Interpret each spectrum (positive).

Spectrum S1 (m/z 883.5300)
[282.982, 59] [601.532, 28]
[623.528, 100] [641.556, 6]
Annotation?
Tentative composition C47H80O13P+. This scan alone may not settle the call. Elutes at 16.0 min.

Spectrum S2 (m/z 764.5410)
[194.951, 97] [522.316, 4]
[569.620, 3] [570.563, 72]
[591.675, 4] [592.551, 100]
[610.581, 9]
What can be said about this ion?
Tentative composition C40H79NO10P+. This scan alone may not settle the call. Elutes at 16.1 min.

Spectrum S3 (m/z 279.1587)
[149.023, 100][C8H5O3+] [220.970, 3]
[262.178, 3]
What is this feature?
Likely formula C16H22O4 ([M+H]+, ion C16H23O4+). Confidence 0.98. Elutes at 16.6 min.
Candidates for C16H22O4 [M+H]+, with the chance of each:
  Dibutyl phthalate, CCCCOC(=O)c1ccccc1C(=O)OCCCC (0.30)
  Diisobutyl phthalate, CC(C)COC(=O)c1ccccc1C(=O)OCC(C)C (0.11)
  MEHP, CCCCC(CC)COC(=O)c1ccccc1C(=O)O (0.07)
  Octyl hydrogen phthalate, CCCCCCCCOC(=O)c1ccccc1C(=O)O (0.05)
  something else (0.47)

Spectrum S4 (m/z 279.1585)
[95.085, 3] [149.023, 100][C8H5O3+]
[262.181, 2]
What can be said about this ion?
Likely formula C16H22O4 ([M+H]+, ion C16H23O4+). Class: Benzene and substituted derivatives. Confidence 0.97. Elutes at 17.0 min.
Candidates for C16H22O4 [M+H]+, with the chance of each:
  Dibutyl phthalate, CCCCOC(=O)c1ccccc1C(=O)OCCCC (0.30)
  Diisobutyl phthalate, CC(C)COC(=O)c1ccccc1C(=O)OCC(C)C (0.11)
  MEHP, CCCCC(CC)COC(=O)c1ccccc1C(=O)O (0.07)
  Octyl hydrogen phthalate, CCCCCCCCOC(=O)c1ccccc1C(=O)O (0.05)
  something else (0.47)

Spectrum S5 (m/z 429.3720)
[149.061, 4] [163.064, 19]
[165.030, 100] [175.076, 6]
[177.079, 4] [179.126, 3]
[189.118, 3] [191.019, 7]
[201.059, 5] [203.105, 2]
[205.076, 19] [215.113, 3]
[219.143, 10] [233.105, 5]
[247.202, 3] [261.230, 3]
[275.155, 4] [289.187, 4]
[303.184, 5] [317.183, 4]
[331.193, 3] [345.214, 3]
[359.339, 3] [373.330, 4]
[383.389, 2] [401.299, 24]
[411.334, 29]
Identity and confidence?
Composition C29H49O2+; not identified further. This scan alone may not settle the call. Some main peaks are unassigned, so the spectrum may be mixed. Elutes at 16.0 min.

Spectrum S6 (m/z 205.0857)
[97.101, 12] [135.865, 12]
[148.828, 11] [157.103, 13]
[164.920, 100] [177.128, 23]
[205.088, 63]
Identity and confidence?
Tentative composition C12H13O3+. This scan alone may not settle the call. Elutes at 15.8 min.

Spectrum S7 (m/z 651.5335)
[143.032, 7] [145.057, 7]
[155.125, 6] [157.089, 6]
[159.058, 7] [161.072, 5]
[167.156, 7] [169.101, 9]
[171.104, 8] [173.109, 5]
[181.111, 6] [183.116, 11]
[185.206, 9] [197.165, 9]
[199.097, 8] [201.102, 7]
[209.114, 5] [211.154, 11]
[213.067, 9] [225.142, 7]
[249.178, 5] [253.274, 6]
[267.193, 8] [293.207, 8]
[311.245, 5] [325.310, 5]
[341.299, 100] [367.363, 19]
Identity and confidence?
Composition C43H71O4+; not identified further. This scan alone may not settle the call. Some main peaks are unassigned, so the spectrum may be mixed. Elutes at 16.8 min.

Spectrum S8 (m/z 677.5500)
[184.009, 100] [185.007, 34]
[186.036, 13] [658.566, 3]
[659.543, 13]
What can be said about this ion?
Reads as inorganic or metal-containing ion. This scan alone may not settle the call. Confidence 0.78. Elutes at 16.0 min.

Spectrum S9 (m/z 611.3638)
[443.177, 13][C28H28O3P+] [499.240, 100][C32H36O3P+]
[555.302, 24][C36H44O3P+]
Which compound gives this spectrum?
Tentative composition C40H52O3P+. Class: Benzene and substituted derivatives. Confidence 0.66. Elutes at 16.6 min.
Candidates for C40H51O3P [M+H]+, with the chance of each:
  CC(C)(C)c1ccc(OP(Oc2ccc(-c3ccccc3)cc2)Oc2ccc(C(C)(C)C)cc2C(C)(C)C)c(C(C)(C)C)c1 (in silico) (0.10)
  something else (0.90)

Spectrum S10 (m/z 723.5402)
[146.982, 12][C2H5NaO4P+] [500.483, 3]
[518.494, 3] [540.475, 100]
[664.468, 39][C36H68NNaO6P+] [723.542, 4][C39H77N2NaO6P+ precursor]
What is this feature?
A weak lead: SM 34:2;O2, C39H77N2O6P, [M+Na]+. Confidence 0.55. Elutes at 16.4 min.

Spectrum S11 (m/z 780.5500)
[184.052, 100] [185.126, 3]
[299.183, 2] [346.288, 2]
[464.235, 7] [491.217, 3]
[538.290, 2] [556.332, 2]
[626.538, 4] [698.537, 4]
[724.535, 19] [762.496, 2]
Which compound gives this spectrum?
A weak lead: PC 34:2, C42H80NO8P, [M+Na]+. Confidence 0.58. Elutes at 16.2 min.

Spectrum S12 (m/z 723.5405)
[146.982, 12][C2H5NaO4P+] [500.483, 3]
[518.494, 2] [540.475, 100]
[664.468, 41][C36H68NNaO6P+] [723.542, 4][C39H77N2NaO6P+ precursor]
What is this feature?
A weak lead: SM 34:2;O2, C39H77N2O6P, [M+Na]+. Confidence 0.55. Elutes at 16.7 min.

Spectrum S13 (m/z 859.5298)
[265.021, 4] [282.985, 100]
[577.504, 42][C33H69O7+] [599.525, 43][C36H71O6+]
[603.354, 2] [617.536, 7][C36H73O7+]
[674.648, 5] [712.459, 6]
[753.569, 2] [772.667, 3]
[799.509, 2] [800.564, 4]
[841.658, 2]
Best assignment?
A weak lead: PI 34:1, C43H81O13P, [M+Na]+. This scan alone may not settle the call. Confidence 0.65. Elutes at 17.0 min.

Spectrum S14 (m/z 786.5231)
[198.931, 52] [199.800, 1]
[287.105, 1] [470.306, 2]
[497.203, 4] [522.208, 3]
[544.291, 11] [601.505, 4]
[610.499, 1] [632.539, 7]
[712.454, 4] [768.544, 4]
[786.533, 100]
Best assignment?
Tentative composition C40H78NNaO10P+. This ion alone may not settle the call. Elutes at 16.3 min.

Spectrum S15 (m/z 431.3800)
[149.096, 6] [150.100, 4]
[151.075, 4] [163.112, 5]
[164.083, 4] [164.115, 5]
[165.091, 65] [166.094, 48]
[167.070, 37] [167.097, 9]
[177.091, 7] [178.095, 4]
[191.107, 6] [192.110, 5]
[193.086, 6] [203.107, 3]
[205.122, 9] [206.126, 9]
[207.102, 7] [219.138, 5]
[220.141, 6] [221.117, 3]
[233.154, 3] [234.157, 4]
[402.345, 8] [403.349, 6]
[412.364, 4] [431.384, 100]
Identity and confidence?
Fragments with one fitting formula: 165.091 C10H13O2+, 163.112 C11H15O+, 149.096 C10H13O+. Elutes at 15.9 min.

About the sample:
Source: Homo sapiens
Mass spectrometer: LTQ Velos ETD
Clinical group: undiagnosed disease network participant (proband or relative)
Material: blood plasma
Method: LC-MS/MS lipidomics, positive mode
Title: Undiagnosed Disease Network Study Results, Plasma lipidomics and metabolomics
